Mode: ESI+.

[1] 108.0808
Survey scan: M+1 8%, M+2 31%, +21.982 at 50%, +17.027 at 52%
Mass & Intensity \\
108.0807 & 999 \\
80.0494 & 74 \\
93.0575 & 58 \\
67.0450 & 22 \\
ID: Losses from the precursor: C2H4 to 80.0494. Ion C7H10N+, likely [M+H]+ of C7H9N; structure open. (p = 0.75). Retention 23.8 min. CE 40.
Chance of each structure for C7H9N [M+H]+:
3-ethylpyridine, CCc1cccnc1: 0.16
4-Methylaniline, Cc1ccc(N)cc1: 0.15
2-ethylpyridine, CCc1ccccn1: 0.04
none of these: 0.65

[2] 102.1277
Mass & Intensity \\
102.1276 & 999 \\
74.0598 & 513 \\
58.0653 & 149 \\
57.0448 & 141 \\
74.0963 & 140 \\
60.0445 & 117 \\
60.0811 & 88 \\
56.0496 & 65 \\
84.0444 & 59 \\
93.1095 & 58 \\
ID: Main product ions: 74.0963 C4H12N+, 58.0653 C3H8N+. Composition C6H16N+; not identified further. May be an in-source fragment. The spectrum may be mixed. Retention 23.8 min. CE 40.

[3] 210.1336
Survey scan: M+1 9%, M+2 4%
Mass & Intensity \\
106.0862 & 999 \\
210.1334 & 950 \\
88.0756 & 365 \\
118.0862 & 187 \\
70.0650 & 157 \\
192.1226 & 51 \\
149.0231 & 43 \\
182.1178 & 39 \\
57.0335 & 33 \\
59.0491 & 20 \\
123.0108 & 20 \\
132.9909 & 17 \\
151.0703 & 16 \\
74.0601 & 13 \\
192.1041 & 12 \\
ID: [M+H]+ of C8H19NO5; probably bis-tris, OCCN(CCO)C(CO)(CO)CO or a near isomer. Class: Organonitrogen compounds. (p = 0.81). Retention 23.7 min. CE 40.
Chance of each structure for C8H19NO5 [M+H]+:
bis-tris, OCCN(CCO)C(CO)(CO)CO: 0.44
none of these: 0.56

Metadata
Mass spectrometer: Thermo Q Exactive HF-X Orbitrap
Study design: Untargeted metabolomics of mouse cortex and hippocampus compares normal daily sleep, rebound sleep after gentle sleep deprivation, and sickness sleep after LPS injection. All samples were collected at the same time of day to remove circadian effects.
Run details: run type: pooled QC; method: data-dependent MS/MS, positive mode; chromatography: HILIC; SeQuant ZIC- pHILIC (150 x 2.1mm,5um); material: Brain
Dataset: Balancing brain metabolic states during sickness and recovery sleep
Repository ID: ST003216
